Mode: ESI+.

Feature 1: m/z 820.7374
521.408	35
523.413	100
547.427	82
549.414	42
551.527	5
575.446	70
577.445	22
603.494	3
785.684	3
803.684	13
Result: The ion is C51H98NO6+. A better scan would help confirm this. Some main peaks are unassigned, so the spectrum may be mixed. RT = 27.2 min

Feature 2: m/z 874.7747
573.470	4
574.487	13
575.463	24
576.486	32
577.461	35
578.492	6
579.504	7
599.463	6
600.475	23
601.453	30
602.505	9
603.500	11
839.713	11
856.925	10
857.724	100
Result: The ion is C55H102NO6+. What was isolated is the M+2 isotope of that ion. RT = 27.3 min

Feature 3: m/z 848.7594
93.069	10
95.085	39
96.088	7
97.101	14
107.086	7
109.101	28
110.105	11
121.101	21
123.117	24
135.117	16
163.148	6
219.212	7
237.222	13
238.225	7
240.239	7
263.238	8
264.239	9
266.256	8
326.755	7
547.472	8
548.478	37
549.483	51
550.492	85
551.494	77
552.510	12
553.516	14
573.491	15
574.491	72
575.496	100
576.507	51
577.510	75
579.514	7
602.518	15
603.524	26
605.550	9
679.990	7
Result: The ion is C53H100NO6+. What was isolated is the M+2 isotope of that ion. RT = 27.3 min

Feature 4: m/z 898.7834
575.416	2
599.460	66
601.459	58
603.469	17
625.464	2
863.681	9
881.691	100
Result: Best ion formula, uncertain: C57H104NO6+. Some main peaks are unassigned, so the spectrum may be mixed. RT = 27.3 min

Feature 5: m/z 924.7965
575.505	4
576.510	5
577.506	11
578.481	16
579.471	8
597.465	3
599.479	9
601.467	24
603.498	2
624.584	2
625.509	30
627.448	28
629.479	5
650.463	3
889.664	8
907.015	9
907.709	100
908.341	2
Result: Best ion formula, uncertain: C59H106NO6+. A better scan would help confirm this. RT = 27.3 min

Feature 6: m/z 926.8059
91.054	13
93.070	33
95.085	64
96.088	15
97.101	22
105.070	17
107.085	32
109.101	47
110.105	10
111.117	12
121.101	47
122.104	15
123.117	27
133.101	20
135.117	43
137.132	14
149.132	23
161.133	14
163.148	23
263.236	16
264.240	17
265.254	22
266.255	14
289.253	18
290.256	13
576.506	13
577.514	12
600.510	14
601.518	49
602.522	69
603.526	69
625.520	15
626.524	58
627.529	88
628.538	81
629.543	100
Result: Best ion formula, uncertain: C59H106NO6+. What was isolated is the M+2 isotope of that ion. RT = 27.3 min

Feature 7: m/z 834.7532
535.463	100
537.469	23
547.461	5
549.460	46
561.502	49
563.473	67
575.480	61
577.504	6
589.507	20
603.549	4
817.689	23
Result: The ion is C52H100NO6+. A better scan would help confirm this. Some main peaks are unassigned, so the spectrum may be mixed. RT = 27.3 min

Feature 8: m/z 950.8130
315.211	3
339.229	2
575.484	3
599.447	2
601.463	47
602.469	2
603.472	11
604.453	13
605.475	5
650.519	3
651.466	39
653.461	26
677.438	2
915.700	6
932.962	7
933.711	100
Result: Best ion formula, uncertain: C61H108NO6+. Some main peaks are unassigned, so the spectrum may be mixed. RT = 27.4 min

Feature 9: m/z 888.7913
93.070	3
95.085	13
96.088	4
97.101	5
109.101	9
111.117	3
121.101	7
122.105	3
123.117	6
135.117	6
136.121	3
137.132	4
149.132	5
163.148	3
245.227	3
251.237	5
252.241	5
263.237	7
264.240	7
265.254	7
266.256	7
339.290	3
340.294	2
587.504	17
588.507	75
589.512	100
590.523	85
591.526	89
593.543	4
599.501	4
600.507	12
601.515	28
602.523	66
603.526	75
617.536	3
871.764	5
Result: The ion is C56H104NO6+. What was isolated is the M+2 isotope of that ion. RT = 27.4 min

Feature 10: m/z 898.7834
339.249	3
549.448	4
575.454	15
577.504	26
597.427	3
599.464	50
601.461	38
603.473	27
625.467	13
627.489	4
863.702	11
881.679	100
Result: Best ion formula, uncertain: C57H104NO6+. Some main peaks are unassigned, so the spectrum may be mixed. RT = 27.4 min

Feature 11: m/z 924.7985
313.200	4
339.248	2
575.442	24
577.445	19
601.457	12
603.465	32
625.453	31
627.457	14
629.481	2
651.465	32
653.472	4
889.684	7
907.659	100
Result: The ion is C59H106NO6+. A better scan would help confirm this. Some main peaks are unassigned, so the spectrum may be mixed. RT = 27.4 min

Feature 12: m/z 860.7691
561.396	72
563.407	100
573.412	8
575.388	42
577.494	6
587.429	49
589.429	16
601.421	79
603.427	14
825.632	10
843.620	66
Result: Best ion formula, uncertain: C54H102NO6+. A better scan would help confirm this. Some main peaks are unassigned, so the spectrum may be mixed. RT = 27.5 min

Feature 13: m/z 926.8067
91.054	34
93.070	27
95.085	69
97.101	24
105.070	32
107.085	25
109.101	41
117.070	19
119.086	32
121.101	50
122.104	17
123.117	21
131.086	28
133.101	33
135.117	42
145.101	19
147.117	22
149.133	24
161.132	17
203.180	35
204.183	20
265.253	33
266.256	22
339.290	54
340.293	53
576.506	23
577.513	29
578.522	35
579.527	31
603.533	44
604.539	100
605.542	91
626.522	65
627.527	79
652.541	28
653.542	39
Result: The ion is C59H106NO6+. Likely class: Glycerolipids. What was isolated is the M+2 isotope of that ion. RT = 27.5 min

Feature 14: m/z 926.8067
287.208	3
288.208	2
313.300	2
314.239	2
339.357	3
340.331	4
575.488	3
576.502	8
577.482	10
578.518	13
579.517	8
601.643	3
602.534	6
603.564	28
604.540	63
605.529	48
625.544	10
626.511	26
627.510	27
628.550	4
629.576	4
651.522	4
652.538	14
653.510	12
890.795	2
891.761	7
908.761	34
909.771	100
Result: The ion is C59H106NO6+. What was isolated is the M+2 isotope of that ion. RT = 27.5 min

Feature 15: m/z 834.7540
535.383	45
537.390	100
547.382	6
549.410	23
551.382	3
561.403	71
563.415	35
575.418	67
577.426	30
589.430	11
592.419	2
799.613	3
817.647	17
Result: The ion is C52H100NO6+. A better scan would help confirm this. Some main peaks are unassigned, so the spectrum may be mixed. RT = 27.5 min

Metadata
Source: Homo sapiens
Mass spectrometer: LTQ Velos ETD
Method: LC-MS/MS lipidomics positive mode
Material: blood plasma
Clinical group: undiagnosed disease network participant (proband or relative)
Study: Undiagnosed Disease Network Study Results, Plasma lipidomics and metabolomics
